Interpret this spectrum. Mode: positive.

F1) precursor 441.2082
419.155|9999
145.050|8207 "C6H9O4+"
85.029|5195 "C4H5O2+"
347.095|4550
127.039|4001 "C6H7O3+"
163.060|1146 "C6H11O5+"
374.103|1113
91.040|1106
97.029|1106 "C5H5O2+"
191.039|1054
146.051|995
237.027|897
109.029|864 "C6H5O2+"
408.079|838
219.017|812
158.997|806
188.069|707
390.074|635
243.014|615
99.044|589 "C5H7O2+"
205.046|576 "C6H9N2O6+"
227.068|530
363.053|530
344.088|511
Result: Tentative composition C17H33N2O11+. Confidence 0.53. It comes off at 50 s.
Structure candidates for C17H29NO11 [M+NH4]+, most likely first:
  Neolinustatin, CCC(C)(C#N)OC1OC(COC2OC(CO)C(O)C(O)C2O)C(O)C(O)C1O (17%)
  not listed (83%)

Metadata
Source given for the study: food metagenome
Instrument: maXis
This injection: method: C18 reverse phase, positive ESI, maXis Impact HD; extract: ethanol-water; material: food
Title: GFOP - Food - Plate1-26;28
Keywords: Food, Global FoodOmics, GFOP, Beverage
